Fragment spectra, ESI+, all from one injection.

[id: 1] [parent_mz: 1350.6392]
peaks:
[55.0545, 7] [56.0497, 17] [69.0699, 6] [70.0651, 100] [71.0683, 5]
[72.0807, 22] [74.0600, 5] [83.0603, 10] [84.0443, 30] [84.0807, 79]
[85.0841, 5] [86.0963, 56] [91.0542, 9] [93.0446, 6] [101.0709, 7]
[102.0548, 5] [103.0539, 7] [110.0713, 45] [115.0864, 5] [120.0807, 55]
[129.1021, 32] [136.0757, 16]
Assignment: Fragments with one fitting formula: 136.0757 C8H10NO+, 129.1021 C6H13N2O+, 120.0807 C8H10N+, 110.0713 C5H8N3+, 103.0539 C8H7+, 102.0548 C4H8NO2+, 101.0709 C4H9N2O+, 93.0446 C5H5N2+, 91.0542 C7H7+, 86.0963 C5H12N+, 84.0807 C5H10N+, 84.0443 C4H6NO+, 83.0603 C4H7N2+, 74.0600 C3H8NO+, 72.0807 C4H10N+, 70.0651 C4H8N+, 69.0699 C5H9+, 56.0497 C3H6N+, 55.0545 C4H7+. Often a marker: 136.0757 (tyrosine immonium), 120.0807 (phenylalanine immonium), 110.0713 (histidine immonium); isomers are possible. Formula: undetermined. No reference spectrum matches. Observed at 296 s.

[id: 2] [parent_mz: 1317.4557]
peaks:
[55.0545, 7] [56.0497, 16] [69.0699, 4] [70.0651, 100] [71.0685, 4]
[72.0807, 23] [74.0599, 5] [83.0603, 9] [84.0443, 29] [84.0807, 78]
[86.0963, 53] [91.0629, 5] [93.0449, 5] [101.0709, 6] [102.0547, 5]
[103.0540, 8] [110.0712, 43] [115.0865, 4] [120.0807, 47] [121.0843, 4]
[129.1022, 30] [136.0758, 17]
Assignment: Fragments with one fitting formula: 136.0758 C8H10NO+, 129.1022 C6H13N2O+, 120.0807 C8H10N+, 110.0712 C5H8N3+, 103.0540 C8H7+, 102.0547 C4H8NO2+, 101.0709 C4H9N2O+, 93.0449 C5H5N2+, 86.0963 C5H12N+, 84.0807 C5H10N+, 84.0443 C4H6NO+, 83.0603 C4H7N2+, 74.0599 C3H8NO+, 72.0807 C4H10N+, 70.0651 C4H8N+, 56.0497 C3H6N+, 55.0545 C4H7+. Often a marker: 136.0758 (tyrosine immonium), 120.0807 (phenylalanine immonium), 110.0712 (histidine immonium); isomers are possible. Formula: undetermined. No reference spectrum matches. Observed at 296 s.

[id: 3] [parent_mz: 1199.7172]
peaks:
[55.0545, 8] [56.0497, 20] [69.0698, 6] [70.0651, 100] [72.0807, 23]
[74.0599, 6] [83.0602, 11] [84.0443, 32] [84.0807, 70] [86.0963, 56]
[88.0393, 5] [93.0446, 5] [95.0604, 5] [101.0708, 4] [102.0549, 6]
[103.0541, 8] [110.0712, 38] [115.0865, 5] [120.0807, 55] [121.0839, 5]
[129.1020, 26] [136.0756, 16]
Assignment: Fragments with one fitting formula: 136.0756 C8H10NO+, 129.1020 C6H13N2O+, 120.0807 C8H10N+, 110.0712 C5H8N3+, 103.0541 C8H7+, 102.0549 C4H8NO2+, 93.0446 C5H5N2+, 86.0963 C5H12N+, 84.0807 C5H10N+, 84.0443 C4H6NO+, 83.0602 C4H7N2+, 74.0599 C3H8NO+, 72.0807 C4H10N+, 70.0651 C4H8N+, 69.0698 C5H9+, 56.0497 C3H6N+, 55.0545 C4H7+. Often a marker: 136.0756 (tyrosine immonium), 120.0807 (phenylalanine immonium), 110.0712 (histidine immonium); isomers are possible. Formula: undetermined. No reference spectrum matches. Observed at 297 s.

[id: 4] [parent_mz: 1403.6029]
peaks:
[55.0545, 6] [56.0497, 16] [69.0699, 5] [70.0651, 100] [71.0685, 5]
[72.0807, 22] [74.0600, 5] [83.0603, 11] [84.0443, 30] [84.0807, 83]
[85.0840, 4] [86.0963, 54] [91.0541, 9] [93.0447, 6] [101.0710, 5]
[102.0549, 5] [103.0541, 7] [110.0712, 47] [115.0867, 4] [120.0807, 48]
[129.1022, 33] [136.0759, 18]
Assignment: Fragments with one fitting formula: 136.0759 C8H10NO+, 129.1022 C6H13N2O+, 120.0807 C8H10N+, 110.0712 C5H8N3+, 103.0541 C8H7+, 102.0549 C4H8NO2+, 101.0710 C4H9N2O+, 93.0447 C5H5N2+, 91.0541 C7H7+, 86.0963 C5H12N+, 84.0807 C5H10N+, 84.0443 C4H6NO+, 83.0603 C4H7N2+, 72.0807 C4H10N+, 70.0651 C4H8N+, 56.0497 C3H6N+, 55.0545 C4H7+. Often a marker: 136.0759 (tyrosine immonium), 120.0807 (phenylalanine immonium), 110.0712 (histidine immonium); isomers are possible. Formula: undetermined. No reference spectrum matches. Observed at 294 s.

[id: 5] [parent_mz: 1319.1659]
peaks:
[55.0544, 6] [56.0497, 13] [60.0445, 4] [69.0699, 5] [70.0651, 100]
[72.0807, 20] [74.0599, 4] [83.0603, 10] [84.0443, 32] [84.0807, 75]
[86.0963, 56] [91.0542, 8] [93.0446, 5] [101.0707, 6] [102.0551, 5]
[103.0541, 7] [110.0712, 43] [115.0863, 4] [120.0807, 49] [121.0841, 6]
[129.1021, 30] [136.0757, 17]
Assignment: Fragments with one fitting formula: 136.0757 C8H10NO+, 129.1021 C6H13N2O+, 120.0807 C8H10N+, 110.0712 C5H8N3+, 103.0541 C8H7+, 102.0551 C4H8NO2+, 101.0707 C4H9N2O+, 93.0446 C5H5N2+, 91.0542 C7H7+, 86.0963 C5H12N+, 84.0807 C5H10N+, 84.0443 C4H6NO+, 83.0603 C4H7N2+, 72.0807 C4H10N+, 70.0651 C4H8N+, 69.0699 C5H9+, 56.0497 C3H6N+, 55.0544 C4H7+. Often a marker: 136.0757 (tyrosine immonium), 120.0807 (phenylalanine immonium), 110.0712 (histidine immonium); isomers are possible. Formula: undetermined. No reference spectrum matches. Observed at 297 s.

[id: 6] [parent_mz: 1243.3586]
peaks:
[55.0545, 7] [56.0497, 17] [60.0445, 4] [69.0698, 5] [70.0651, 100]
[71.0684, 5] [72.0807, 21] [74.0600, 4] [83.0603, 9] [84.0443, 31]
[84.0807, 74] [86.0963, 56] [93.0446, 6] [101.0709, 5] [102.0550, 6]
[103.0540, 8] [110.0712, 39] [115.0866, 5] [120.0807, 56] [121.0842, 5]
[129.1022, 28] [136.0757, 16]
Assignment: Fragments with one fitting formula: 136.0757 C8H10NO+, 129.1022 C6H13N2O+, 120.0807 C8H10N+, 110.0712 C5H8N3+, 103.0540 C8H7+, 102.0550 C4H8NO2+, 93.0446 C5H5N2+, 86.0963 C5H12N+, 84.0807 C5H10N+, 84.0443 C4H6NO+, 83.0603 C4H7N2+, 72.0807 C4H10N+, 70.0651 C4H8N+, 56.0497 C3H6N+, 55.0545 C4H7+. Often a marker: 136.0757 (tyrosine immonium), 120.0807 (phenylalanine immonium), 110.0712 (histidine immonium); isomers are possible. Formula: undetermined. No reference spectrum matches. Observed at 294 s.

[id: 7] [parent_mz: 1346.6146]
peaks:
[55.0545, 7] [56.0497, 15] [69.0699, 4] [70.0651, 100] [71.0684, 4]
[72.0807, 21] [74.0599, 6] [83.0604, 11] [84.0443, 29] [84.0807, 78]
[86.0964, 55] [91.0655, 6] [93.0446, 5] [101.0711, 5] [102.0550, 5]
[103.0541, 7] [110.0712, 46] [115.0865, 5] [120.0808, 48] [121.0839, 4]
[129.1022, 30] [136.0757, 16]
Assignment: Fragments with one fitting formula: 136.0757 C8H10NO+, 129.1022 C6H13N2O+, 120.0808 C8H10N+, 110.0712 C5H8N3+, 103.0541 C8H7+, 102.0550 C4H8NO2+, 101.0711 C4H9N2O+, 93.0446 C5H5N2+, 86.0964 C5H12N+, 84.0807 C5H10N+, 84.0443 C4H6NO+, 83.0604 C4H7N2+, 74.0599 C3H8NO+, 72.0807 C4H10N+, 70.0651 C4H8N+, 56.0497 C3H6N+, 55.0545 C4H7+. Often a marker: 136.0757 (tyrosine immonium), 120.0808 (phenylalanine immonium), 110.0712 (histidine immonium); isomers are possible. Formula: undetermined. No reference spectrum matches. Observed at 294 s.

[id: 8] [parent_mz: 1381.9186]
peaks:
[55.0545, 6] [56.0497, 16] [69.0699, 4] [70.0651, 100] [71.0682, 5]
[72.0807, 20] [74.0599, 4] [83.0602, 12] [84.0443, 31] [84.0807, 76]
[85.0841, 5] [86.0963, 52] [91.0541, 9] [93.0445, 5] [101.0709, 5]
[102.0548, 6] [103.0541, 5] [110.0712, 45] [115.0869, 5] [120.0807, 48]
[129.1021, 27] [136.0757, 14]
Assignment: Fragments with one fitting formula: 136.0757 C8H10NO+, 129.1021 C6H13N2O+, 120.0807 C8H10N+, 115.0869 C5H11N2O+, 110.0712 C5H8N3+, 103.0541 C8H7+, 102.0548 C4H8NO2+, 101.0709 C4H9N2O+, 93.0445 C5H5N2+, 91.0541 C7H7+, 86.0963 C5H12N+, 84.0807 C5H10N+, 84.0443 C4H6NO+, 83.0602 C4H7N2+, 72.0807 C4H10N+, 70.0651 C4H8N+, 56.0497 C3H6N+, 55.0545 C4H7+. Often a marker: 120.0807 (phenylalanine immonium), 110.0712 (histidine immonium), 86.0963 (leucine or isoleucine immonium); isomers are possible. Formula: undetermined. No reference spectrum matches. Observed at 298 s.

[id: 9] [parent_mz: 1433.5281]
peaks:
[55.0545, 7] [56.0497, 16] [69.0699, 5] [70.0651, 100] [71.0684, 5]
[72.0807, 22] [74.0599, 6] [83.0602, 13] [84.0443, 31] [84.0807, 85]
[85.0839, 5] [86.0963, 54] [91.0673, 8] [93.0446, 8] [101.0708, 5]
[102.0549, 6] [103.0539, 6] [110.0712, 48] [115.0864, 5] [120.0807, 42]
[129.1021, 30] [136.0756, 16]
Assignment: Fragments with one fitting formula: 136.0756 C8H10NO+, 129.1021 C6H13N2O+, 120.0807 C8H10N+, 115.0864 C5H11N2O+, 110.0712 C5H8N3+, 103.0539 C8H7+, 102.0549 C4H8NO2+, 101.0708 C4H9N2O+, 93.0446 C5H5N2+, 86.0963 C5H12N+, 84.0807 C5H10N+, 84.0443 C4H6NO+, 83.0602 C4H7N2+, 74.0599 C3H8NO+, 72.0807 C4H10N+, 70.0651 C4H8N+, 69.0699 C5H9+, 56.0497 C3H6N+, 55.0545 C4H7+. Often a marker: 136.0756 (tyrosine immonium), 120.0807 (phenylalanine immonium), 110.0712 (histidine immonium); isomers are possible. Formula: undetermined. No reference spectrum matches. Observed at 298 s.

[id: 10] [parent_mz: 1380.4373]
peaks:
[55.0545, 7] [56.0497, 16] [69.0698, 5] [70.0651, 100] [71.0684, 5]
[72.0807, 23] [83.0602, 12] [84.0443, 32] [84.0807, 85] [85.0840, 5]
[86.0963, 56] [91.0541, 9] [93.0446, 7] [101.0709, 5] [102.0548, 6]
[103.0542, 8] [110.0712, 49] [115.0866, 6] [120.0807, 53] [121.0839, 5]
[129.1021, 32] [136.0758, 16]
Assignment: Fragments with one fitting formula: 136.0758 C8H10NO+, 129.1021 C6H13N2O+, 120.0807 C8H10N+, 115.0866 C5H11N2O+, 110.0712 C5H8N3+, 103.0542 C8H7+, 102.0548 C4H8NO2+, 93.0446 C5H5N2+, 91.0541 C7H7+, 86.0963 C5H12N+, 84.0807 C5H10N+, 84.0443 C4H6NO+, 83.0602 C4H7N2+, 72.0807 C4H10N+, 70.0651 C4H8N+, 56.0497 C3H6N+, 55.0545 C4H7+. Often a marker: 136.0758 (tyrosine immonium), 120.0807 (phenylalanine immonium), 110.0712 (histidine immonium); isomers are possible. Formula: undetermined. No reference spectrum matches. Observed at 297 s.

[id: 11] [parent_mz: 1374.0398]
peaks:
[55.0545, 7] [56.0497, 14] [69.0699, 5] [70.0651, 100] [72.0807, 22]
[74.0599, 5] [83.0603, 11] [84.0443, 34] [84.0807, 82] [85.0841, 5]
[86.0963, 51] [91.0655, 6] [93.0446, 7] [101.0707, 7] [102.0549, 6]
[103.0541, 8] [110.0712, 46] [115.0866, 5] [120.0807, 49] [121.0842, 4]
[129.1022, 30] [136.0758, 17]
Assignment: Fragments with one fitting formula: 136.0758 C8H10NO+, 129.1022 C6H13N2O+, 120.0807 C8H10N+, 115.0866 C5H11N2O+, 110.0712 C5H8N3+, 103.0541 C8H7+, 102.0549 C4H8NO2+, 101.0707 C4H9N2O+, 93.0446 C5H5N2+, 86.0963 C5H12N+, 84.0807 C5H10N+, 84.0443 C4H6NO+, 83.0603 C4H7N2+, 72.0807 C4H10N+, 70.0651 C4H8N+, 69.0699 C5H9+, 56.0497 C3H6N+, 55.0545 C4H7+. Often a marker: 136.0758 (tyrosine immonium), 120.0807 (phenylalanine immonium), 110.0712 (histidine immonium); isomers are possible. Formula: undetermined. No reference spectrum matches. Observed at 296 s.

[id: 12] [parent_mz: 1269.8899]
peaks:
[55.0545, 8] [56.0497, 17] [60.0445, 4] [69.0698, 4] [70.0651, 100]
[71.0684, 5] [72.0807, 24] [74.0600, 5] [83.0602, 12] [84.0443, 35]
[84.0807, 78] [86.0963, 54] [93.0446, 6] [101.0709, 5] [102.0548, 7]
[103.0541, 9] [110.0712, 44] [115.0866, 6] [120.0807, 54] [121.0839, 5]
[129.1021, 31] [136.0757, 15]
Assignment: Fragments with one fitting formula: 136.0757 C8H10NO+, 129.1021 C6H13N2O+, 120.0807 C8H10N+, 115.0866 C5H11N2O+, 110.0712 C5H8N3+, 103.0541 C8H7+, 102.0548 C4H8NO2+, 93.0446 C5H5N2+, 86.0963 C5H12N+, 84.0807 C5H10N+, 84.0443 C4H6NO+, 83.0602 C4H7N2+, 74.0600 C3H8NO+, 72.0807 C4H10N+, 70.0651 C4H8N+, 56.0497 C3H6N+, 55.0545 C4H7+. Often a marker: 136.0757 (tyrosine immonium), 120.0807 (phenylalanine immonium), 110.0712 (histidine immonium); isomers are possible. Formula: undetermined. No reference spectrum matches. Observed at 297 s.

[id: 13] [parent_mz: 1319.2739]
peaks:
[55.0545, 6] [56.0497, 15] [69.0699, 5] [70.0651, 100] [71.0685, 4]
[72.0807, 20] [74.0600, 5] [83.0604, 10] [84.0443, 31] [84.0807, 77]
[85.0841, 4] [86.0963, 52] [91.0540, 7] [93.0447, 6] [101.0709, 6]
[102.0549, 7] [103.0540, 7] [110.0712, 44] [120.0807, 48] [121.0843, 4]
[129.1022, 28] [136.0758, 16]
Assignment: Fragments with one fitting formula: 136.0758 C8H10NO+, 129.1022 C6H13N2O+, 120.0807 C8H10N+, 110.0712 C5H8N3+, 103.0540 C8H7+, 102.0549 C4H8NO2+, 101.0709 C4H9N2O+, 93.0447 C5H5N2+, 91.0540 C7H7+, 86.0963 C5H12N+, 84.0807 C5H10N+, 84.0443 C4H6NO+, 83.0604 C4H7N2+, 72.0807 C4H10N+, 70.0651 C4H8N+, 56.0497 C3H6N+, 55.0545 C4H7+. Often a marker: 136.0758 (tyrosine immonium), 120.0807 (phenylalanine immonium), 110.0712 (histidine immonium); isomers are possible. Formula: undetermined. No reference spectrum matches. Observed at 295 s.

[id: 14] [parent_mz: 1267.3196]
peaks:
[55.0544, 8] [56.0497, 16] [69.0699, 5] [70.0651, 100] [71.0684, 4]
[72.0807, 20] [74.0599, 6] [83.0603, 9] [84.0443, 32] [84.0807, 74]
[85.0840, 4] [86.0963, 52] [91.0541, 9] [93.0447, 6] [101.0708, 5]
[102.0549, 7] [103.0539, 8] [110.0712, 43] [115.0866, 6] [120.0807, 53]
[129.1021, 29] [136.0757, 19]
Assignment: Fragments with one fitting formula: 136.0757 C8H10NO+, 129.1021 C6H13N2O+, 120.0807 C8H10N+, 115.0866 C5H11N2O+, 110.0712 C5H8N3+, 103.0539 C8H7+, 102.0549 C4H8NO2+, 101.0708 C4H9N2O+, 93.0447 C5H5N2+, 91.0541 C7H7+, 86.0963 C5H12N+, 84.0807 C5H10N+, 84.0443 C4H6NO+, 83.0603 C4H7N2+, 74.0599 C3H8NO+, 72.0807 C4H10N+, 70.0651 C4H8N+, 56.0497 C3H6N+, 55.0544 C4H7+. Often a marker: 136.0757 (tyrosine immonium), 120.0807 (phenylalanine immonium), 110.0712 (histidine immonium); isomers are possible. Formula: undetermined. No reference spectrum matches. Observed at 298 s.

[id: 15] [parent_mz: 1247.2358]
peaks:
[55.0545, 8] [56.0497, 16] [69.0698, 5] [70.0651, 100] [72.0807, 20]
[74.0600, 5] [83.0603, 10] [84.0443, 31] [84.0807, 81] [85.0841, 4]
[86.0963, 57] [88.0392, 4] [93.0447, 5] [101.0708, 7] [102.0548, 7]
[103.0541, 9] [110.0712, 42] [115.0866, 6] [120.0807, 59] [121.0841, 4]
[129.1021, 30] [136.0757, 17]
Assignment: Fragments with one fitting formula: 136.0757 C8H10NO+, 129.1021 C6H13N2O+, 120.0807 C8H10N+, 115.0866 C5H11N2O+, 110.0712 C5H8N3+, 103.0541 C8H7+, 102.0548 C4H8NO2+, 101.0708 C4H9N2O+, 93.0447 C5H5N2+, 86.0963 C5H12N+, 84.0807 C5H10N+, 84.0443 C4H6NO+, 83.0603 C4H7N2+, 72.0807 C4H10N+, 70.0651 C4H8N+, 56.0497 C3H6N+, 55.0545 C4H7+. Often a marker: 136.0757 (tyrosine immonium), 120.0807 (phenylalanine immonium), 110.0712 (histidine immonium); isomers are possible. Formula: undetermined. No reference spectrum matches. Observed at 296 s.

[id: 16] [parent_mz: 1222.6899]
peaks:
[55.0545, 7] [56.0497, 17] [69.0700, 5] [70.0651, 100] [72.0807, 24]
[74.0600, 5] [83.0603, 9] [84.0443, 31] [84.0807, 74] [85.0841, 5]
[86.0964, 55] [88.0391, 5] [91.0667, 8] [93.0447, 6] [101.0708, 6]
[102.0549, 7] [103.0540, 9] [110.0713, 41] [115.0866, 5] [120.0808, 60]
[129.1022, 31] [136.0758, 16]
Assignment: Fragments with one fitting formula: 136.0758 C8H10NO+, 129.1022 C6H13N2O+, 120.0808 C8H10N+, 110.0713 C5H8N3+, 103.0540 C8H7+, 102.0549 C4H8NO2+, 101.0708 C4H9N2O+, 93.0447 C5H5N2+, 86.0964 C5H12N+, 84.0807 C5H10N+, 84.0443 C4H6NO+, 83.0603 C4H7N2+, 74.0600 C3H8NO+, 72.0807 C4H10N+, 70.0651 C4H8N+, 56.0497 C3H6N+, 55.0545 C4H7+. Often a marker: 136.0758 (tyrosine immonium), 120.0808 (phenylalanine immonium), 110.0713 (histidine immonium); isomers are possible. Formula: undetermined. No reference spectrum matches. Observed at 296 s.

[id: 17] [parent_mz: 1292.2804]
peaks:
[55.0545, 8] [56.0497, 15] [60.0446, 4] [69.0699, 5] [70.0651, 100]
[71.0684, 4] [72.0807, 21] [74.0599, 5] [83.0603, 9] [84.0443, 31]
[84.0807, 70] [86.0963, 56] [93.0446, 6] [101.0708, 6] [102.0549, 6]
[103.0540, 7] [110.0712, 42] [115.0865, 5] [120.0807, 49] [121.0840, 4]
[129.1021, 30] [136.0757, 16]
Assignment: Fragments with one fitting formula: 136.0757 C8H10NO+, 129.1021 C6H13N2O+, 120.0807 C8H10N+, 110.0712 C5H8N3+, 103.0540 C8H7+, 102.0549 C4H8NO2+, 101.0708 C4H9N2O+, 93.0446 C5H5N2+, 86.0963 C5H12N+, 84.0807 C5H10N+, 84.0443 C4H6NO+, 83.0603 C4H7N2+, 72.0807 C4H10N+, 70.0651 C4H8N+, 69.0699 C5H9+, 56.0497 C3H6N+, 55.0545 C4H7+. Often a marker: 136.0757 (tyrosine immonium), 120.0807 (phenylalanine immonium), 110.0712 (histidine immonium); isomers are possible. Formula: undetermined. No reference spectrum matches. Observed at 295 s.

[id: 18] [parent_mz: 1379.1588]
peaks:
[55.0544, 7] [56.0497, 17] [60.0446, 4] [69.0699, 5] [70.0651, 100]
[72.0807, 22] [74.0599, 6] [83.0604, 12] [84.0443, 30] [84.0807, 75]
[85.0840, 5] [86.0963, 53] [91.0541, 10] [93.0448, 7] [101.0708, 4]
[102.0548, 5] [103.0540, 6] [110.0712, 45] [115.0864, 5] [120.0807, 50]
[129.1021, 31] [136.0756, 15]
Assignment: Fragments with one fitting formula: 136.0756 C8H10NO+, 129.1021 C6H13N2O+, 120.0807 C8H10N+, 110.0712 C5H8N3+, 103.0540 C8H7+, 102.0548 C4H8NO2+, 93.0448 C5H5N2+, 91.0541 C7H7+, 86.0963 C5H12N+, 84.0807 C5H10N+, 84.0443 C4H6NO+, 83.0604 C4H7N2+, 74.0599 C3H8NO+, 72.0807 C4H10N+, 70.0651 C4H8N+, 56.0497 C3H6N+, 55.0544 C4H7+. Often a marker: 136.0756 (tyrosine immonium), 120.0807 (phenylalanine immonium), 110.0712 (histidine immonium); isomers are possible. Formula: undetermined. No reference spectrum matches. Observed at 298 s.

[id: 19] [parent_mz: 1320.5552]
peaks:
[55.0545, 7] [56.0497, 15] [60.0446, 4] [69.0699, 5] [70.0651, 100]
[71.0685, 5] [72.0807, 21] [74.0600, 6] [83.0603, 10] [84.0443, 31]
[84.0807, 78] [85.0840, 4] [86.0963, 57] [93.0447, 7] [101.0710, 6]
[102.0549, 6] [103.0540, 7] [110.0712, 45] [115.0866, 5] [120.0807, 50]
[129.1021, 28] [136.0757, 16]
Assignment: Fragments with one fitting formula: 136.0757 C8H10NO+, 129.1021 C6H13N2O+, 120.0807 C8H10N+, 110.0712 C5H8N3+, 103.0540 C8H7+, 102.0549 C4H8NO2+, 101.0710 C4H9N2O+, 93.0447 C5H5N2+, 86.0963 C5H12N+, 84.0807 C5H10N+, 84.0443 C4H6NO+, 83.0603 C4H7N2+, 74.0600 C3H8NO+, 72.0807 C4H10N+, 70.0651 C4H8N+, 69.0699 C5H9+, 56.0497 C3H6N+, 55.0545 C4H7+. Often a marker: 136.0757 (tyrosine immonium), 120.0807 (phenylalanine immonium), 110.0712 (histidine immonium); isomers are possible. Formula: undetermined. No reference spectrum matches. Observed at 295 s.

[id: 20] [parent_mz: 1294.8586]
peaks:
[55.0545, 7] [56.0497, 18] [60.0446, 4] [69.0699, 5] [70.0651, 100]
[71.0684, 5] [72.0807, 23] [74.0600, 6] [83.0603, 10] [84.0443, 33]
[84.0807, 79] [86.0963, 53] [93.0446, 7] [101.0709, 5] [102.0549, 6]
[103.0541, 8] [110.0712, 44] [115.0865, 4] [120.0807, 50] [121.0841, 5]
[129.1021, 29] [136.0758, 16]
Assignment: Fragments with one fitting formula: 136.0758 C8H10NO+, 129.1021 C6H13N2O+, 120.0807 C8H10N+, 110.0712 C5H8N3+, 103.0541 C8H7+, 102.0549 C4H8NO2+, 101.0709 C4H9N2O+, 93.0446 C5H5N2+, 86.0963 C5H12N+, 84.0807 C5H10N+, 84.0443 C4H6NO+, 83.0603 C4H7N2+, 74.0600 C3H8NO+, 72.0807 C4H10N+, 70.0651 C4H8N+, 56.0497 C3H6N+, 55.0545 C4H7+. Often a marker: 136.0758 (tyrosine immonium), 120.0807 (phenylalanine immonium), 110.0712 (histidine immonium); isomers are possible. Formula: undetermined. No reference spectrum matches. Observed at 295 s.

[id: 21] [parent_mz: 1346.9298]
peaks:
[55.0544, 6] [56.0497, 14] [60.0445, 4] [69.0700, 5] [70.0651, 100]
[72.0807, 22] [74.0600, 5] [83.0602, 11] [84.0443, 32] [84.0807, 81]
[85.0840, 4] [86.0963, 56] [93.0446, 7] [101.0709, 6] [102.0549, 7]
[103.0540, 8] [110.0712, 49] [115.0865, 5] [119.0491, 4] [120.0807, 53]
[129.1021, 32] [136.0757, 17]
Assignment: Fragments with one fitting formula: 136.0757 C8H10NO+, 129.1021 C6H13N2O+, 120.0807 C8H10N+, 115.0865 C5H11N2O+, 110.0712 C5H8N3+, 103.0540 C8H7+, 102.0549 C4H8NO2+, 101.0709 C4H9N2O+, 93.0446 C5H5N2+, 86.0963 C5H12N+, 84.0807 C5H10N+, 84.0443 C4H6NO+, 83.0602 C4H7N2+, 74.0600 C3H8NO+, 72.0807 C4H10N+, 70.0651 C4H8N+, 56.0497 C3H6N+, 55.0544 C4H7+. Often a marker: 136.0757 (tyrosine immonium), 120.0807 (phenylalanine immonium), 110.0712 (histidine immonium); isomers are possible. Formula: undetermined. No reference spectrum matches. Observed at 296 s.

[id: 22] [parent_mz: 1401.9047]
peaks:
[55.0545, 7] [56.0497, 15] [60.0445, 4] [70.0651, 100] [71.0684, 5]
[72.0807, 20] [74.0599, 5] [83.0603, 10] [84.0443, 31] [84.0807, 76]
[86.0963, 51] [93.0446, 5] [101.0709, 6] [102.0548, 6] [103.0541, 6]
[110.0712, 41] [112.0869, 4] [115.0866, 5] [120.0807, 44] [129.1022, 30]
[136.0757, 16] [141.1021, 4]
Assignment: Fragments with one fitting formula: 136.0757 C8H10NO+, 129.1022 C6H13N2O+, 120.0807 C8H10N+, 115.0866 C5H11N2O+, 110.0712 C5H8N3+, 103.0541 C8H7+, 102.0548 C4H8NO2+, 101.0709 C4H9N2O+, 93.0446 C5H5N2+, 86.0963 C5H12N+, 84.0807 C5H10N+, 84.0443 C4H6NO+, 83.0603 C4H7N2+, 72.0807 C4H10N+, 70.0651 C4H8N+, 56.0497 C3H6N+, 55.0545 C4H7+. Often a marker: 136.0757 (tyrosine immonium), 120.0807 (phenylalanine immonium), 110.0712 (histidine immonium); isomers are possible. Formula: undetermined. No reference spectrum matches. Observed at 296 s.

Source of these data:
Species: Mus musculus
Instrument: Q Exactive
Material: blood serum
Genotype: Baat knockout
Extract: 70% methanol
Study: BAAT knockout mouse metabolome
